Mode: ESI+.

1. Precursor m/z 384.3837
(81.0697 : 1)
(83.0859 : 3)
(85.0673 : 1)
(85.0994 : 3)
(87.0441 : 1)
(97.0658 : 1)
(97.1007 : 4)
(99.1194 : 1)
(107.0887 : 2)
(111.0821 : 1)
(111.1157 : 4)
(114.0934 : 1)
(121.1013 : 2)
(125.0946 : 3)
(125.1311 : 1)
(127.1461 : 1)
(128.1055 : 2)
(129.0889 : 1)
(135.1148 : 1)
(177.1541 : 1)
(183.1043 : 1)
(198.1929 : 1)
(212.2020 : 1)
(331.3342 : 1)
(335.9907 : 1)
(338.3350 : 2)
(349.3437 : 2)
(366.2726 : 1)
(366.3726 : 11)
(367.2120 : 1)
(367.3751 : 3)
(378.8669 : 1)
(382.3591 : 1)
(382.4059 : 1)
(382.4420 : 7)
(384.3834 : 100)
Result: The ion is C24H50NO2+. Retention 8.9 min.

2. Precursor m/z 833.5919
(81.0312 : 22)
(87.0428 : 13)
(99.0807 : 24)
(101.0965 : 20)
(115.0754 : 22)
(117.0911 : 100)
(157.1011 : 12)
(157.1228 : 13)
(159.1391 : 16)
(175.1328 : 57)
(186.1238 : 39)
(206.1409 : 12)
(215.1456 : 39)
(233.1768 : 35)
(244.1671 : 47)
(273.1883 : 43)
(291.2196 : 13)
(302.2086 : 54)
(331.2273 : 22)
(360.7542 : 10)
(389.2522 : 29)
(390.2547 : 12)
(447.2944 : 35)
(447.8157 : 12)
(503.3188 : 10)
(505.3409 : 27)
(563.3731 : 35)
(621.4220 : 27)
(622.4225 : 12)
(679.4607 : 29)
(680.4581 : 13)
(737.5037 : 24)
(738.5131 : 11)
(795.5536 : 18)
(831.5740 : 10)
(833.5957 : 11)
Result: By mass alone: 157.1228 C9H17O2+, 157.1011 C12H13+, 117.0911 C6H13O2+, 115.0754 C6H11O2+, 101.0965 C6H13O+, 99.0807 C6H11O+. Formula: undetermined. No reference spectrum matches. Retention 8.9 min.

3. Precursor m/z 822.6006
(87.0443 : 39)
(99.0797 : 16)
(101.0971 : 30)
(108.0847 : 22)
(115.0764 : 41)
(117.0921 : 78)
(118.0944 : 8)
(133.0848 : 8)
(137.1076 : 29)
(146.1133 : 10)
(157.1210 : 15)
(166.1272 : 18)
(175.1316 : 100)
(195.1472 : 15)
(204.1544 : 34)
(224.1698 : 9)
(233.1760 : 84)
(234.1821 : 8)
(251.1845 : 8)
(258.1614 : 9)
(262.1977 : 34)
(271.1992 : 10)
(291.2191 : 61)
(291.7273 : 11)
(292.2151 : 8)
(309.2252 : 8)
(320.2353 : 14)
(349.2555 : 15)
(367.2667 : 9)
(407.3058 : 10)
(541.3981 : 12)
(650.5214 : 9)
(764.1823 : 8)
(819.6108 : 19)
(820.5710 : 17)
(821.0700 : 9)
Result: By mass alone: 137.1076 C8H13N2+, 87.0443 C4H7O2+. Formula: undetermined. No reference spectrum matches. Retention 8.9 min.

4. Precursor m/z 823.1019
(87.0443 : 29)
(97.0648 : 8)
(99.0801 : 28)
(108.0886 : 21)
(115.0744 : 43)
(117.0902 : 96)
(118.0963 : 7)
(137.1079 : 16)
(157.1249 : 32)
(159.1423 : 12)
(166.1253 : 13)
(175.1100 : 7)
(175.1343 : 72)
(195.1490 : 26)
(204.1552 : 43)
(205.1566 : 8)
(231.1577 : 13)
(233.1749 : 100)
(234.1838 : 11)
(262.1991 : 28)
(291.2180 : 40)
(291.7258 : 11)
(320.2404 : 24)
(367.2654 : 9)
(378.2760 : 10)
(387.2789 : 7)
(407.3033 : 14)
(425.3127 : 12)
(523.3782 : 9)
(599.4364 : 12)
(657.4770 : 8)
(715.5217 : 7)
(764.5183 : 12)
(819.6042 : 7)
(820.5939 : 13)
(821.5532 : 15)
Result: By mass alone: 137.1079 C8H13N2+, 97.0648 C6H9O+, 87.0443 C4H7O2+. Formula: undetermined. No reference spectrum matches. Retention 9.0 min.

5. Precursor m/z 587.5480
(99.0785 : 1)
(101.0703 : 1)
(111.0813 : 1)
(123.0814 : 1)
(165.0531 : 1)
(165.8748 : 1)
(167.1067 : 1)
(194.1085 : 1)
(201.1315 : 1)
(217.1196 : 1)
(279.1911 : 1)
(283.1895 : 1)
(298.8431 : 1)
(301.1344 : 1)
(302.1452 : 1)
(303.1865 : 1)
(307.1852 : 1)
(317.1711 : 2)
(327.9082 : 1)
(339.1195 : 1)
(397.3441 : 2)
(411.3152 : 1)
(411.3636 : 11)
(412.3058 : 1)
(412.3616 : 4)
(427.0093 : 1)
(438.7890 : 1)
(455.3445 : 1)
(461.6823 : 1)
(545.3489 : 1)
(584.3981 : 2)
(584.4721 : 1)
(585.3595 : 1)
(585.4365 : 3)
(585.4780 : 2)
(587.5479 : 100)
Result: Tentative composition C36H72N2NaO2+. This ion alone may not settle the call. Retention 9.0 min.

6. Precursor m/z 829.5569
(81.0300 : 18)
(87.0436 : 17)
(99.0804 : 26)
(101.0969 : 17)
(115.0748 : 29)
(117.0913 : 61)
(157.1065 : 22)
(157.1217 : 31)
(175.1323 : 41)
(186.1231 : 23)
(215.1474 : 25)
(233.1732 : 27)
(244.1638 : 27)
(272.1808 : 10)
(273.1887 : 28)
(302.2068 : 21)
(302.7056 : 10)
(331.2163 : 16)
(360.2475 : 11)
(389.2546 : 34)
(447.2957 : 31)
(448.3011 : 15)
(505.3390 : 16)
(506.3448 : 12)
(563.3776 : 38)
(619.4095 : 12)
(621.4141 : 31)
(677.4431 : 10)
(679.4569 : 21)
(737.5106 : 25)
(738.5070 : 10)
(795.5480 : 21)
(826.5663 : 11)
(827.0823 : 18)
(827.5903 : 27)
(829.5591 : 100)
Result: By mass alone: 117.0913 C6H13O2+, 101.0969 C6H13O+, 99.0804 C6H11O+, 87.0436 C4H7O2+. Formula: undetermined. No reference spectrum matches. Retention 9.0 min.

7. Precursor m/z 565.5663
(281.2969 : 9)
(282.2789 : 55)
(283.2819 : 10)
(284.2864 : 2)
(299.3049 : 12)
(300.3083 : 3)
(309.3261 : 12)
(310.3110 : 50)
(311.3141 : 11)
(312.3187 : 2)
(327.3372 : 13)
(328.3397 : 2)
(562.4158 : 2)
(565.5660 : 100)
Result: [M+H]+ of C36H72N2O2; probably N-[2-(hexadecanoylamino)ethyl]octadecanamide, CCCCCCCCCCCCCCCCCC(=O)NCCNC(=O)CCCCCCCCCCCCCCC or a near isomer. Confidence 0.73. Retention 9.0 min.
Possible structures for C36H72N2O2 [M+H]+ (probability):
  N-[2-(hexadecanoylamino)ethyl]octadecanamide, CCCCCCCCCCCCCCCCCC(=O)NCCNC(=O)CCCCCCCCCCCCCCC 0.73
  none of these 0.27
Fragment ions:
  282.2789 = C18H36NO+
  299.3049 = C18H39N2O+
  309.3261 = C20H41N2+
  310.3110 = C20H40NO+
  327.3372 = C20H43N2O+
  565.5660 = C36H73N2O2+ (precursor)

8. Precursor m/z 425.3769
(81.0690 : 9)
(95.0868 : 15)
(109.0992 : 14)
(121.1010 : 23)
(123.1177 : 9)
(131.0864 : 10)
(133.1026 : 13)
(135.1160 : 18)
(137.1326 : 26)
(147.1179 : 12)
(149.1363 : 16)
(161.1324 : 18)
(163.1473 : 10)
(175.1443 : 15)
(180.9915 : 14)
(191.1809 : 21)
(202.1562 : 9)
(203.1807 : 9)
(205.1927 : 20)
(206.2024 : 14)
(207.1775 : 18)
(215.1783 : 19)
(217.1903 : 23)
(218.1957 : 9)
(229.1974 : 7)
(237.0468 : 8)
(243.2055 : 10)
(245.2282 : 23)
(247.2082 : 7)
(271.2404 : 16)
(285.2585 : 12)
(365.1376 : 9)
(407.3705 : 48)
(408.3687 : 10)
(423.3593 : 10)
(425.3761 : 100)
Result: The ion is C30H49O+. Retention 9.0 min.

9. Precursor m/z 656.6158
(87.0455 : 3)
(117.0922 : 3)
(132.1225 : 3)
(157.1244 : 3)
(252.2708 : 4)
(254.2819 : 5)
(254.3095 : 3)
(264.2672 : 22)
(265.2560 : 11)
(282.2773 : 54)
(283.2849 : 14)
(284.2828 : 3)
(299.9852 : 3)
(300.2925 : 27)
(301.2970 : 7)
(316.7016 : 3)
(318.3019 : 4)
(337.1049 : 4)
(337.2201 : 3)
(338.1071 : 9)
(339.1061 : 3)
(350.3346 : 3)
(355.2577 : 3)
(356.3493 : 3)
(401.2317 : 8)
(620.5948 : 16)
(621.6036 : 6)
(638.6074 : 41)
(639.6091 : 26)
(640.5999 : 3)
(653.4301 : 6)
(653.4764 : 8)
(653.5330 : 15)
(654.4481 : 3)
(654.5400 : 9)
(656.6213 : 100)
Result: Likely formula C40H81NO5 ([M+H]+, ion C40H82NO5+). Retention 9.0 min.

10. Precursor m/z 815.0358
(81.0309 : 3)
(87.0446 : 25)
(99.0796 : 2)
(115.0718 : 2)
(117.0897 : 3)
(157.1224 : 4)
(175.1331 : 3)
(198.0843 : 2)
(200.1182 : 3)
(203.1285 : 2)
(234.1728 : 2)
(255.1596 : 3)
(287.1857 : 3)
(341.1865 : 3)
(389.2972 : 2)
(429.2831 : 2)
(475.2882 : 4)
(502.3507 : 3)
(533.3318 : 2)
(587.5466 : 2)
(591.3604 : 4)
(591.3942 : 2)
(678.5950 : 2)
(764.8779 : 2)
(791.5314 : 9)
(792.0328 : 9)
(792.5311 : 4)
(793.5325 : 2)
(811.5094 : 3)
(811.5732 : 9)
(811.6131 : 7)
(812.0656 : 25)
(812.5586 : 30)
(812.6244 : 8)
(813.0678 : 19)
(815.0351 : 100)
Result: By mass alone: 157.1224 C9H17O2+, 87.0446 C4H7O2+. Formula: undetermined. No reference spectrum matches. Retention 9.0 min.

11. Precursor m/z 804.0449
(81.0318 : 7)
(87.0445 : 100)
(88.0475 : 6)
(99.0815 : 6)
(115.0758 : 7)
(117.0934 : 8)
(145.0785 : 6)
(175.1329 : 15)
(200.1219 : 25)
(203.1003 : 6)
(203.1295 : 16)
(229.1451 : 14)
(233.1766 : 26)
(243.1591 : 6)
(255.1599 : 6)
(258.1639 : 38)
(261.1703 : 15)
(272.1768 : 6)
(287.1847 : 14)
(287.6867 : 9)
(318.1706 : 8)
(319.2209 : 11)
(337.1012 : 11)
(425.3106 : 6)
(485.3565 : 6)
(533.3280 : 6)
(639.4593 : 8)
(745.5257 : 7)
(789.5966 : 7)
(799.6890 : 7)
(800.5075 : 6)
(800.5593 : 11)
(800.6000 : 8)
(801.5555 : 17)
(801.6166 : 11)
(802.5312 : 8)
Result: By mass alone: 115.0758 C6H11O2+, 87.0445 C4H7O2+. Formula: undetermined. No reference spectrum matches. Retention 9.0 min.

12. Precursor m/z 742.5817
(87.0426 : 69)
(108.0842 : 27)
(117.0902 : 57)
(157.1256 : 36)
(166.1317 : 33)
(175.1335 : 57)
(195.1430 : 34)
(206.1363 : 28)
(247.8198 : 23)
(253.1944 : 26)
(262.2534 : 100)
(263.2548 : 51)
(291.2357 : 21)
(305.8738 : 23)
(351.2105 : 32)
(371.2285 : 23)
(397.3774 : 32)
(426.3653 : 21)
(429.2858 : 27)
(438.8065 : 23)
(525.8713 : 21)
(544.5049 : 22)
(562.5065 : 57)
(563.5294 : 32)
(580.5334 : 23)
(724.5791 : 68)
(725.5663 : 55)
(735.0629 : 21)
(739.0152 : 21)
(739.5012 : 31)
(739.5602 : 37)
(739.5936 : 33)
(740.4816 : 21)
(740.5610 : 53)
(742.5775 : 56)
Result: Tentative composition C42H80NO9+. Retention 9.0 min.

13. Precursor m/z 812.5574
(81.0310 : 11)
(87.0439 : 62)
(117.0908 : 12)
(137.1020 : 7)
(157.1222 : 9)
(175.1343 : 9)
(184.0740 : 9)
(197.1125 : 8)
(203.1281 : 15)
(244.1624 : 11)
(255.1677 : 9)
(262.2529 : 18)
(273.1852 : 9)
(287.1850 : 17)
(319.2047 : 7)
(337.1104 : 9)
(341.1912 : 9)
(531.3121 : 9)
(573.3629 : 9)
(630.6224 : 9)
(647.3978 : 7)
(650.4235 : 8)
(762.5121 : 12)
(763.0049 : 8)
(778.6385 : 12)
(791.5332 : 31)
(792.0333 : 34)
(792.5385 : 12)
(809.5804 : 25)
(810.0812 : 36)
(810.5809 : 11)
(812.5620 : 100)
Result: By mass alone: 157.1222 C9H17O2+, 87.0439 C4H7O2+. Formula: undetermined. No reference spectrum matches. Retention 9.1 min.

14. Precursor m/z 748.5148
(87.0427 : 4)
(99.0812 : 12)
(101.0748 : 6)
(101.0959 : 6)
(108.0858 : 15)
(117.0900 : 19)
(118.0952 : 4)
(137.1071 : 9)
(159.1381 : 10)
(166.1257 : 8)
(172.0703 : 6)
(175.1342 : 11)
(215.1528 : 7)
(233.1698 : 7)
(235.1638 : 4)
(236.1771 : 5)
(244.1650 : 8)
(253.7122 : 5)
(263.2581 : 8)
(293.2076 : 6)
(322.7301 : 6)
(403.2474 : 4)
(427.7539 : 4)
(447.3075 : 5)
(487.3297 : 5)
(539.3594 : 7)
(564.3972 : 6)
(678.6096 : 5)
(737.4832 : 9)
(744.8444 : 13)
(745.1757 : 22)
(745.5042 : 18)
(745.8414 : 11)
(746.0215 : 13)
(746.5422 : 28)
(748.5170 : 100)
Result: By mass alone: 159.1381 C9H19O2+, 137.1071 C8H13N2+, 99.0812 C6H11O+. Formula: undetermined. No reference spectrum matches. Retention 9.1 min.

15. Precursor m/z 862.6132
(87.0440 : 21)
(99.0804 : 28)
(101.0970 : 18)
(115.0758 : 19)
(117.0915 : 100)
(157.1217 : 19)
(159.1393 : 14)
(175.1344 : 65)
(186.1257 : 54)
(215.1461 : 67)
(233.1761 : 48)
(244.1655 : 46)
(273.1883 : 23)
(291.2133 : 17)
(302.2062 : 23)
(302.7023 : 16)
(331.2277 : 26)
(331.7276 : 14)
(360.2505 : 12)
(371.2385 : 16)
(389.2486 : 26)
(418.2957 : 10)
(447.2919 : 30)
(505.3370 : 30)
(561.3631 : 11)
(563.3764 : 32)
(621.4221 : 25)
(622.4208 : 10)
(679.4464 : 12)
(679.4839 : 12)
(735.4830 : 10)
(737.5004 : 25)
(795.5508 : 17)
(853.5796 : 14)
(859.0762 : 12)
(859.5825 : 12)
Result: By mass alone: 117.0915 C6H13O2+, 115.0758 C6H11O2+, 87.0440 C4H7O2+. Formula: undetermined. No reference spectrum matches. Retention 9.1 min.

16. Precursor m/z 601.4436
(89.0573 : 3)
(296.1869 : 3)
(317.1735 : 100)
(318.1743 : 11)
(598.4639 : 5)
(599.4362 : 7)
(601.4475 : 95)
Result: Tentative composition C37H61O6+. This scan alone may not settle the call. Confidence 0.75. Retention 9.1 min.
Fragment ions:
  317.1735 = C19H25O4+
  601.4475 = C37H61O6+ (precursor)

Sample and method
Organism: Homo sapiens
Acquired on: maXis
Material: feces
Data set: Danone fermentation study
